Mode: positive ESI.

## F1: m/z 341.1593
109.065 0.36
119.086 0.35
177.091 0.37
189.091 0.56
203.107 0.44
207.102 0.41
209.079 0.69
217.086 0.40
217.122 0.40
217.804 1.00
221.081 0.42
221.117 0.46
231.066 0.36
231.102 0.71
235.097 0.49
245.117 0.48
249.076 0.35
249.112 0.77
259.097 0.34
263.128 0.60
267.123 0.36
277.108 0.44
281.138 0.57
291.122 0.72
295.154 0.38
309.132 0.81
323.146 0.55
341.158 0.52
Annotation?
Neutral losses: CH2O2 to 295.154, C2H4O2 to 281.138. Ion C17H25O7+, likely [M+H]+ of C17H24O7; structure open. It comes off at 406 s.

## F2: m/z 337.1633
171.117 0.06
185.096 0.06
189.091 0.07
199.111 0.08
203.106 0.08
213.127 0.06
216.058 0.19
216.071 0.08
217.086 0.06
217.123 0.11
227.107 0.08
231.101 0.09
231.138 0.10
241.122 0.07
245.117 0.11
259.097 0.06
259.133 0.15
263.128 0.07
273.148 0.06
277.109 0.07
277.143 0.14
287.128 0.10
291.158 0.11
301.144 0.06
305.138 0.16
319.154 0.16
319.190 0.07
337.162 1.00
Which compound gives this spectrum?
Neutral losses: H2O to 319.154, CH4O to 305.138, CH2O2 to 291.158, C2H4O2 to 277.143. Fragments with one fitting formula: 171.117 C13H15+. Ranked ion formulas (unconfirmed): C13H26ClN4O4+ 0.12. It comes off at 463 s.

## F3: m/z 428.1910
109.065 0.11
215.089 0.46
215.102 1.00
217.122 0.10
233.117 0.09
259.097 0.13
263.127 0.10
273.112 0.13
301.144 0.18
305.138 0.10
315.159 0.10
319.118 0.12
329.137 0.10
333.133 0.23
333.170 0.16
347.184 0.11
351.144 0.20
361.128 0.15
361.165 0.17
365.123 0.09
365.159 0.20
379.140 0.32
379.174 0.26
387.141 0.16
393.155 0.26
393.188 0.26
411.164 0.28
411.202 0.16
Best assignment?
Neutral losses: H2O + NH3 to 393.155. Tentative composition C20H30NO9+. The call may need more than this one scan. It comes off at 431 s.

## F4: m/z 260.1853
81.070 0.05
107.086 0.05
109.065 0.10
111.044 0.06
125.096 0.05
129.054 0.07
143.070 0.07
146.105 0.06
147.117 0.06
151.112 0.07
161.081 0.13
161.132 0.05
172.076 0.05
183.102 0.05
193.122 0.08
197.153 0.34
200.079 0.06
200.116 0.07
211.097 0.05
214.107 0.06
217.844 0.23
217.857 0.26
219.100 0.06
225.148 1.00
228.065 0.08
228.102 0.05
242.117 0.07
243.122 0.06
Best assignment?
Neutral losses: H2O + NH3 to 225.148. Tentative composition C13H26NO4+. It comes off at 391 s.

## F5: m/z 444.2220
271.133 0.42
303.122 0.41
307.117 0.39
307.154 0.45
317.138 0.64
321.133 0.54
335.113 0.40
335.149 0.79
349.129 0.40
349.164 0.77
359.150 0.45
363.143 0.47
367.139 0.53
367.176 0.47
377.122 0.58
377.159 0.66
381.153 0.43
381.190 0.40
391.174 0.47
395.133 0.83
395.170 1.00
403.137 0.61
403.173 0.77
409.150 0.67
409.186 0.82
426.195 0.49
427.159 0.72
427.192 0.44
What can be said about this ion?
Neutral losses: H2O + NH3 to 409.186. Tentative composition C21H34NO9+. It comes off at 431 s.

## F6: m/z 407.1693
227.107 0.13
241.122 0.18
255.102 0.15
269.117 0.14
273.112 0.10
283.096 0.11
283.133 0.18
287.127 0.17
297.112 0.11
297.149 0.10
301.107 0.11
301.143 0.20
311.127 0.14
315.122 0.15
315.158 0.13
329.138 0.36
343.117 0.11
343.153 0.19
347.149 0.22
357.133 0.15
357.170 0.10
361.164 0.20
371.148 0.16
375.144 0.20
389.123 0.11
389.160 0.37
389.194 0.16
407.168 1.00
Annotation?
Neutral losses: H2O to 389.160, CH4O to 375.144, CH2O2 to 361.164, C2H4O2 to 347.149. It comes off at 400 s.

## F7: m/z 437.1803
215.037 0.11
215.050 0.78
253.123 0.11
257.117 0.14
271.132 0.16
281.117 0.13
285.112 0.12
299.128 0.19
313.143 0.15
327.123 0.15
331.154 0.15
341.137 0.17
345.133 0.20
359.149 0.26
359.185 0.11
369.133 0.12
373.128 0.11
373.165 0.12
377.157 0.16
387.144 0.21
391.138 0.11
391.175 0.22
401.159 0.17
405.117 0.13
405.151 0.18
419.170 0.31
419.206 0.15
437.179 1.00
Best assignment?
Neutral losses: H2O to 419.170, 2 H2O to 401.159, CH2O2 + H2O to 373.165, C6H12O6 to 257.117. It comes off at 407 s.

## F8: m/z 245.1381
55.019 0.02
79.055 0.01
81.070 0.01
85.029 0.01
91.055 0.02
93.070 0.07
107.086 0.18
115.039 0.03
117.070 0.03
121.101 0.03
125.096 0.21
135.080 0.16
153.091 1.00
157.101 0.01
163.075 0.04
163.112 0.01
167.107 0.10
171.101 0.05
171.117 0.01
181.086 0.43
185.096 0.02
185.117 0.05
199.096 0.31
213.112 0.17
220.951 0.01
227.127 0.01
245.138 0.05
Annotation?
Neutral losses: CH4O to 213.112, C2H6O to 199.096. Tentatively dimethyl 4-oxodecanedioate, COC(=O)CCCCCC(=O)CCC(=O)OC or a related isomer (C12H20O5, [M+H]+). It comes off at 408 s.
Candidates for C12H20O5 [M+H]+, with the chance of each: dimethyl 4-oxodecanedioate, COC(=O)CCCCCC(=O)CCC(=O)OC, p=0.38; dimethyl 5-oxodecanedioate, COC(=O)CCCCC(=O)CCCC(=O)OC, p=0.04; dimethyl 2-(3-oxobutyl)hexanedioate, COC(=O)CCCC(CCC(C)=O)C(=O)OC, p=0.03; not listed, p=0.55

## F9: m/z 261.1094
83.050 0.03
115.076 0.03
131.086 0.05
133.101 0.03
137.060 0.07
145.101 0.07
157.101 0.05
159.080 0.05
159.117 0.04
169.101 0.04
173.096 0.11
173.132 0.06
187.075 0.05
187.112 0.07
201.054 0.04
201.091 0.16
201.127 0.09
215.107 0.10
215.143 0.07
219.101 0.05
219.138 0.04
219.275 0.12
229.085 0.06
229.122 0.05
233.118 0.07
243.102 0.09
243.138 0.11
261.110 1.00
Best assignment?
Main product ions: 201.091 C13H13O2+, 187.112 C13H15O+, 173.096 C12H13O+, 159.080 C11H11O+, 145.101 C11H13+, 137.060 C8H9O2+. Tentative composition C13H18NaO4+. It comes off at 423 s.

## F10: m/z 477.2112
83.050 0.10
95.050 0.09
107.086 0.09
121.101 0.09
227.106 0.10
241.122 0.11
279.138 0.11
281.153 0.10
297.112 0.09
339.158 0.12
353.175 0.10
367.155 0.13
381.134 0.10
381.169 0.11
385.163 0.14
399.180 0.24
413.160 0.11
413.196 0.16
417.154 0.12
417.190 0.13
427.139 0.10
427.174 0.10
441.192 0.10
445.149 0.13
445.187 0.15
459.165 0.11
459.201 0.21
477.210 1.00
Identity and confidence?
Neutral losses: H2O to 459.201, CH4O to 445.187, C2H4O2 to 417.190, CH2O2 + H2O to 413.196. Ion C25H33O9+, likely [M+H]+ of C25H32O9; structure open. It comes off at 447 s.

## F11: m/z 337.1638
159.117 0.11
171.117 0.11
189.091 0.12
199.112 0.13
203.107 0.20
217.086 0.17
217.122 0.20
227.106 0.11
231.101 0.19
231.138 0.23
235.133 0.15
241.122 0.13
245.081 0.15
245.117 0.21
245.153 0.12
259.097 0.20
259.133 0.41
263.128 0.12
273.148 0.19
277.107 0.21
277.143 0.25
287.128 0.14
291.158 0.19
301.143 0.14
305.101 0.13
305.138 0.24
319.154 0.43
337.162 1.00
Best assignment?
Neutral losses: H2O to 319.154, CH4O to 305.138, C2H4O2 to 277.143, CH2O2 + H2O to 273.148. Fragments with one fitting formula: 159.117 C12H15+. It comes off at 420 s.

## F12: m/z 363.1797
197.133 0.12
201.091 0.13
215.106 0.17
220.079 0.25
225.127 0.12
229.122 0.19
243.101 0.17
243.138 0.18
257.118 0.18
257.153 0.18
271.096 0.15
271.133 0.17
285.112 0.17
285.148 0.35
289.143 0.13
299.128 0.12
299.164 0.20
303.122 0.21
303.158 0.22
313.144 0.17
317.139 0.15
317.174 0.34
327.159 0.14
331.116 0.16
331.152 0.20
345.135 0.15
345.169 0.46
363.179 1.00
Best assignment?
Neutral losses: H2O to 345.169, CH2O2 to 317.174, C2H4O2 to 303.158, CH2O2 + H2O to 299.164. Fragments: 345.169 C20H25O5+, 285.148 C18H21O3+. Ion C20H27O6+, likely [M+H]+ of C20H26O6; structure open. It comes off at 440 s.

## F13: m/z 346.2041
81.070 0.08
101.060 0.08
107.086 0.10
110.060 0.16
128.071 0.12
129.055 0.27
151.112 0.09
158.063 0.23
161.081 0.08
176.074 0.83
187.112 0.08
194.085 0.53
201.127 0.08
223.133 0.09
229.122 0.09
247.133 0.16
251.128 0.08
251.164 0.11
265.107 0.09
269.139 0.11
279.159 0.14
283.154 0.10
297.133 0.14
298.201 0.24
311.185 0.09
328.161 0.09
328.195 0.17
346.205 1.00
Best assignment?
Neutral losses: H2O to 328.195, CH4S to 298.201. Tentative composition C17H32NO4S+. A better scan would help confirm this. It comes off at 463 s.

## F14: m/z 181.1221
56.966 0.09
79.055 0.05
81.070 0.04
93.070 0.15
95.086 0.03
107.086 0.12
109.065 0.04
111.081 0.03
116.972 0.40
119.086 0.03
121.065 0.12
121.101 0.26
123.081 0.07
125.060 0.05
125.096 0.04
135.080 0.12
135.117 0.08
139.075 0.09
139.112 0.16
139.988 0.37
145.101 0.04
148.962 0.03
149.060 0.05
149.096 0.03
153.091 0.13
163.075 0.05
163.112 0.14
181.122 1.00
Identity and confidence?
Neutral losses: H2O to 163.112, C2H4 to 153.091, C2H2O to 139.112, C2H4O2 to 121.101. Ion C11H17O2+, likely [M+H]+ of C11H16O2; structure open. It comes off at 405 s.

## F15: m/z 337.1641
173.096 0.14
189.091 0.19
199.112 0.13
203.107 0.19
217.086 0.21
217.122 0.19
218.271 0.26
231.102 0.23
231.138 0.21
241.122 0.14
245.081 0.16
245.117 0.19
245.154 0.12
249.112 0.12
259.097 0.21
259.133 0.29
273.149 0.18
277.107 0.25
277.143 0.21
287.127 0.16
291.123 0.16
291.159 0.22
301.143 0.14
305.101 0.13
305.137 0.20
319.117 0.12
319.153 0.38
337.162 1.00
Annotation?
Neutral losses: H2O to 319.153, CH2O2 to 291.159, C2H4O2 to 277.143, CH2O2 + H2O to 273.149. It comes off at 398 s.

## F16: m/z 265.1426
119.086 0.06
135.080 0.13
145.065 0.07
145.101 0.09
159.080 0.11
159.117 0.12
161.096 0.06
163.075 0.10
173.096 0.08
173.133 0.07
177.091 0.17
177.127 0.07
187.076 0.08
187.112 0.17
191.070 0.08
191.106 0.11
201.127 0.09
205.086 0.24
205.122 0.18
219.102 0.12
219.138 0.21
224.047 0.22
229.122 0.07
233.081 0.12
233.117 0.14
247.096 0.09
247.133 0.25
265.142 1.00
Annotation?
Neutral losses: H2O to 247.133, CH4O to 233.117, CH2O2 to 219.138, C2H4O2 to 205.122. Fragments with one fitting formula: 173.096 C12H13O+, 159.117 C12H15+, 159.080 C11H11O+, 145.101 C11H13+, 135.080 C9H11O+. It comes off at 401 s.

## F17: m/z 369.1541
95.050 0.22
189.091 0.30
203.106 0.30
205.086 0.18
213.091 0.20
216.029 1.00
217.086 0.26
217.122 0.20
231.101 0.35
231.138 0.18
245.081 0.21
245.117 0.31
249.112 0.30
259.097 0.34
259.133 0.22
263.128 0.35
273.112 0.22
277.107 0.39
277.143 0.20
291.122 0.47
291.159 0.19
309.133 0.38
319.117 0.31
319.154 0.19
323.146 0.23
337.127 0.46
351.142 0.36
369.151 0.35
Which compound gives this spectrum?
Neutral losses: C2H4O2 to 309.133, C6H12O6 to 189.091. Ion C18H25O8+, likely [M+H]+ of C18H24O8; structure open. It comes off at 418 s.

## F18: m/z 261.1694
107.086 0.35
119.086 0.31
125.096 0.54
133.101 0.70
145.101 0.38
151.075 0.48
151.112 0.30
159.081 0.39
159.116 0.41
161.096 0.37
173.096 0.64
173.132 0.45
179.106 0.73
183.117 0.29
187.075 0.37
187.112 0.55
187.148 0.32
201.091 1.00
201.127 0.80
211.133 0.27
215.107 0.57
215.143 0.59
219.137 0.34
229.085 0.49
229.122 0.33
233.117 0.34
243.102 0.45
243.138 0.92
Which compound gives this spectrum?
Composition C13H25O5+; not identified further. Another ion of the same compound would help confirm this. It comes off at 458 s.

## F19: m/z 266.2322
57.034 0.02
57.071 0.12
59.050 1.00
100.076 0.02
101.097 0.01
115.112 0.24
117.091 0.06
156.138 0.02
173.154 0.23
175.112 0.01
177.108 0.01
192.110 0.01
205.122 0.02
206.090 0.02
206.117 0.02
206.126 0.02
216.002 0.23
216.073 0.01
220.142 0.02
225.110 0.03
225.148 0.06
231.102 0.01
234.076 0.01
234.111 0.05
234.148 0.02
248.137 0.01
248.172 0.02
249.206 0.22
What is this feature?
Neutral losses: NH3 to 249.206. Tentatively Tri(propylene glycol) butyl ether, CCCCOCC(C)OCC(C)OCC(C)O or a related isomer (C13H28O4, [M+NH4]+). Class: Organooxygen compounds. It comes off at 466 s.
Candidates for C13H28O4 [M+NH4]+, with the chance of each: Tri(propylene glycol) butyl ether, CCCCOCC(C)OCC(C)OCC(C)O, p=0.36; 3-[3-(3-butoxypropoxy)propoxy]propan-1-ol, CCCCOCCCOCCCOCCCO, p=0.14; not listed, p=0.50

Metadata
Source given for the study: Synechococcus and Environmental
Mass spectrometer: Q-Exactive HF
Preparation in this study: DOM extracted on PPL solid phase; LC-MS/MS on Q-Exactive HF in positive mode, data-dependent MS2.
Method: Q-Exactive HF, positive mode, MS2
Project: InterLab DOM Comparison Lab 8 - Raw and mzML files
